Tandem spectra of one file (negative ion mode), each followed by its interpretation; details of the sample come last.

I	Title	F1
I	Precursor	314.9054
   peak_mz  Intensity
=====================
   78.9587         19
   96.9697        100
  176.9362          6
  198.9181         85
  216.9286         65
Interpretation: Likely inorganic or metal-containing ion.

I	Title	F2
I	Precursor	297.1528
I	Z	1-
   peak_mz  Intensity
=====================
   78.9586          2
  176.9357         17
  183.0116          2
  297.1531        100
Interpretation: Likely inorganic or metal-containing ion.

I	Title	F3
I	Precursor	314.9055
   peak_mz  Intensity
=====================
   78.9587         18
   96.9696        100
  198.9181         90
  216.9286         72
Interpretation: Likely inorganic or metal-containing ion.

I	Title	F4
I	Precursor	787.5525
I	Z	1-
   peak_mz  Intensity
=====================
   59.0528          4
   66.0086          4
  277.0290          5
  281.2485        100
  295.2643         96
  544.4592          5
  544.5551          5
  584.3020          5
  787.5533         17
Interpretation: Best ion formula, uncertain: C43H80O10P-.
Peaks: 787.5533 C43H80O10P- (precursor) | 295.2643 C19H35O2- | 281.2485 C18H33O2-

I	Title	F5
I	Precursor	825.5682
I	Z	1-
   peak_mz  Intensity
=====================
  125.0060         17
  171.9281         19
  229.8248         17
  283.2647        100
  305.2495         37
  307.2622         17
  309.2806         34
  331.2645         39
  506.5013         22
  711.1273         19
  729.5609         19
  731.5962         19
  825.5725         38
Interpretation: C46H82O10P-; most likely C46H83O10P as [M-H]-. No structure assigned. Class: Glycerophospholipids.
Peaks: 825.5725 C46H82O10P- (precursor) | 729.5609 C45H78O5P- (loss of CH4O5) | 331.2645 C22H35O2- | 309.2806 C20H37O2- | 305.2495 C20H33O2- | 283.2647 C18H35O2-

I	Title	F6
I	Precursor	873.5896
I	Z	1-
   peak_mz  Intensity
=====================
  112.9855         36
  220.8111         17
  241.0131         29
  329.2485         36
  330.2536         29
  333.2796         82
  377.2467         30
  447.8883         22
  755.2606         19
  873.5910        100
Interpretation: Tentatively the lipid PI O-38:3 (C47H87O12P, [M-H]-).

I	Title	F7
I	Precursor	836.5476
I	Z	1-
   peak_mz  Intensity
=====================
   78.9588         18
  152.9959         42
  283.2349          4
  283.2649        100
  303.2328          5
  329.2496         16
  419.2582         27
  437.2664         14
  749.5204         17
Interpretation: Tentatively the lipid PS 40:5 (C46H80NO10P, [M-H]-).
Peaks: 437.2664 C21H42O7P- | 329.2496 C22H33O2- | 303.2328 C20H31O2- | 283.2649 C18H35O2- | 152.9959 C3H6O5P- | 78.9588 O3P-

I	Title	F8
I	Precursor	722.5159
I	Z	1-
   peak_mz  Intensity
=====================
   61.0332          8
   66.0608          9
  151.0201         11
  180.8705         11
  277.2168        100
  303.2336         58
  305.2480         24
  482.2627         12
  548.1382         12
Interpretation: C41H73NO7P-; most likely C41H74NO7P as [M-H]-. No structure assigned. Class: Glycerophospholipids.
Peaks: 305.2480 C20H33O2- | 303.2336 C20H31O2- | 277.2168 C18H29O2-

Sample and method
Sample origin: Homo sapiens
Instrument: Thermo Q Exactive Orbitrap
Sample: strain: LNCaP AI; method: negative polarity, reversed-phase C18; extract: butanol-methanol (1:1); material: LNCaP AI cells; chromatography: Reversed phase; Acquity CSH C18 (100 x 2.1mm, 1.7um)
Project: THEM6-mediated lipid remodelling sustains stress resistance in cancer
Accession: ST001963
